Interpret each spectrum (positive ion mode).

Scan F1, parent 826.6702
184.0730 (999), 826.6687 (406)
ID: Likely formula C48H92NO7P ([M+H]+, ion C48H93NO7P+). RT 3891 s.
Assigned peaks: 184.0730 = C5H15NO4P+ | 826.6687 = C48H93NO7P+ precursor

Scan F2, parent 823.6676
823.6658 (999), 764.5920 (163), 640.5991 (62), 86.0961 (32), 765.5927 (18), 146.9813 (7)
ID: Likely formula C46H93N2O6P ([M+Na]+, ion C46H93N2NaO6P+). RT 3896 s.
Assigned peaks: 86.0961 = C5H12N+ | 146.9813 = C2H5NaO4P+ | 764.5920 = C43H84NNaO6P+ (C3H9N lost) | 823.6658 = C46H93N2NaO6P+ precursor

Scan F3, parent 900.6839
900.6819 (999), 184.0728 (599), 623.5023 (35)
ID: Tentatively the lipid PC O-46:8 (C54H94NO7P, [M+H]+). RT 3899 s.
Assigned peaks: 184.0728 = C5H15NO4P+ | 900.6819 = C54H95NO7P+ precursor

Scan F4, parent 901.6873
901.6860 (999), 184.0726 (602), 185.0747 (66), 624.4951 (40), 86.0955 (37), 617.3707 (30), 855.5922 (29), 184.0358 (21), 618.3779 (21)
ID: Tentatively the lipid PC O-46:8 (C54H94NO7P, [M+H]+). What was isolated is the M+1 isotope of that ion. RT 3903 s.

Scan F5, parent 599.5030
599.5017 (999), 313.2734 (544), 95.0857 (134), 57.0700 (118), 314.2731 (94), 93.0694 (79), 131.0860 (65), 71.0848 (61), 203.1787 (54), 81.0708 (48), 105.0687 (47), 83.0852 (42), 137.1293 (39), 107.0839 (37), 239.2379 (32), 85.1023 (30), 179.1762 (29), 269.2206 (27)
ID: Ion formula probably C39H67O4+. RT 3905 s.
Assigned peaks: 57.0700 = C4H9+ | 71.0848 = C5H11+ | 83.0852 = C6H11+ | 93.0694 = C7H9+ | 95.0857 = C7H11+ | 105.0687 = C8H9+ | 131.0860 = C10H11+ | 203.1787 = C15H23+ | 313.2734 = C19H37O3+ | 599.5017 = C39H67O4+ precursor

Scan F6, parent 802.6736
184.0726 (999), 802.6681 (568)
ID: Likely the lipid PC O-38:1 (C46H92NO7P, [M+H]+). RT 3942 s.
Assigned peaks: 184.0726 = C5H15NO4P+ | 802.6681 = C46H93NO7P+ precursor

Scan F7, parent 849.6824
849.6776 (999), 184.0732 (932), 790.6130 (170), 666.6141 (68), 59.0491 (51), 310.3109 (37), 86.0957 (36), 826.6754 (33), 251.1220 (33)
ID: Ion formula probably C48H95N2NaO6P+. RT 3942 s.
Assigned peaks: 59.0491 = C3H7O+ | 849.6776 = C48H95N2NaO6P+ precursor

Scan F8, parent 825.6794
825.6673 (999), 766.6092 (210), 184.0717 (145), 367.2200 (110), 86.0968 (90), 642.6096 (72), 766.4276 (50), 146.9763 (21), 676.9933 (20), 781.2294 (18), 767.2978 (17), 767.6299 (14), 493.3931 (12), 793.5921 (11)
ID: Likely the lipid SM 41:0;O2 (C46H95N2O6P, [M+Na]+). RT 3944 s.
Assigned peaks: 86.0968 = C5H12N+ | 766.6092 = C43H86NNaO6P+ (C3H9N lost) | 767.6299 = C44H89NaO6P+ (C2H6N2 lost)

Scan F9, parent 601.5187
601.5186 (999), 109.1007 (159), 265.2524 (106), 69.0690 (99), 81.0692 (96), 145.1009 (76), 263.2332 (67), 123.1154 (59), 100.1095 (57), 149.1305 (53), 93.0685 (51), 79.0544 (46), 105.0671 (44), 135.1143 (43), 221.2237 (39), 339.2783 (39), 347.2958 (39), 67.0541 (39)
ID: Ion formula probably C39H69O4+. RT 3946 s.

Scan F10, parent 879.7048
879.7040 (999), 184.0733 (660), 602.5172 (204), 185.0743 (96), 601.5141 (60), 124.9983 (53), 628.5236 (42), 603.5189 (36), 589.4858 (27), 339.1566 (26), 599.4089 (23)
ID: Likely the lipid PC O-44:5 (C52H96NO7P, [M+H]+). What was isolated is the M+1 isotope of that ion. RT 3949 s.

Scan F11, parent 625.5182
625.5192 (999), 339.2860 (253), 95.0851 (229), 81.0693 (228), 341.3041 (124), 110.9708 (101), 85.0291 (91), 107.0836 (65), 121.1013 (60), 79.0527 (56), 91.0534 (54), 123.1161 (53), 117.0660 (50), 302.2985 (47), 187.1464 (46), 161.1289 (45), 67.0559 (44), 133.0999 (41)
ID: Ion formula probably C41H69O4+. RT 3951 s.
Assigned peaks: 81.0693 = C6H9+ | 85.0291 = C4H5O2+ | 91.0534 = C7H7+ | 95.0851 = C7H11+ | 121.1013 = C9H13+ | 123.1161 = C9H15+ | 133.0999 = C10H13+ | 341.3041 = C21H41O3+ | 625.5192 = C41H69O4+ precursor

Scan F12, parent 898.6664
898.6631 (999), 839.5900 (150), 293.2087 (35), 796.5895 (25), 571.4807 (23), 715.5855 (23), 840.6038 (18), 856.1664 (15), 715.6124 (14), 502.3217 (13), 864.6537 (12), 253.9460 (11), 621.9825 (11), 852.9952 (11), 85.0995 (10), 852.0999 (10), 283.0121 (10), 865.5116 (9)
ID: Ion formula probably C52H94NNaO7P+. RT 3961 s.
Assigned peaks: 293.2087 = C16H30NaO3+ | 571.4807 = C32H69NaO4P+ | 839.5900 = C49H85NaO7P+ (C3H9N lost) | 898.6631 = C52H94NNaO7P+ precursor

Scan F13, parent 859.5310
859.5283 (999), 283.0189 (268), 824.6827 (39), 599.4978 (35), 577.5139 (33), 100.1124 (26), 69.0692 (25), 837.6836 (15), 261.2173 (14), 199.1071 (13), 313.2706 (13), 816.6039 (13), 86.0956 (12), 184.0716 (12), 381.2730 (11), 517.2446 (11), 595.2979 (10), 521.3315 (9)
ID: Likely formula C43H81O13P ([M+Na]+, ion C43H81NaO13P+). RT 3963 s.
Assigned peaks: 69.0692 = C5H9+ | 261.2173 = C16H30NaO+ | 283.0189 = C6H13NaO9P+ | 577.5139 = C35H70NaO4+ | 599.4978 = C37H68NaO4+ | 859.5283 = C43H81NaO13P+ precursor

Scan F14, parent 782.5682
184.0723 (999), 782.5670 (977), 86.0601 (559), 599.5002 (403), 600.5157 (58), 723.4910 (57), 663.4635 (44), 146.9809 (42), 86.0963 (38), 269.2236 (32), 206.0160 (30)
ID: Ion formula probably C44H81NO8P+. Likely class: Glycerophospholipids. RT 3967 s.
Assigned peaks: 86.0601 = C4H8NO+ | 184.0723 = C5H15NO4P+ | 599.5002 = C39H67O4+ | 723.4910 = C41H72O8P+ (C3H9N lost) | 782.5670 = C44H81NO8P+ precursor

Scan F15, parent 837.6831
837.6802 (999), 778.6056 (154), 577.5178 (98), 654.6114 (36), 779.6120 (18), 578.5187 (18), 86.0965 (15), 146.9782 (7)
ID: Likely formula C47H95N2O6P ([M+Na]+, ion C47H95N2NaO6P+). RT 3971 s.
Assigned peaks: 86.0965 = C5H12N+ | 778.6056 = C44H86NNaO6P+ (C3H9N lost) | 837.6802 = C47H95N2NaO6P+ precursor

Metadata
Organism: Homo sapiens
MS platform: 6545 Q-TOF LC/MS
Project: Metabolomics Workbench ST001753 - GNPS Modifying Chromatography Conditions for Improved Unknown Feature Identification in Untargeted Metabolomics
Tags: GNPS
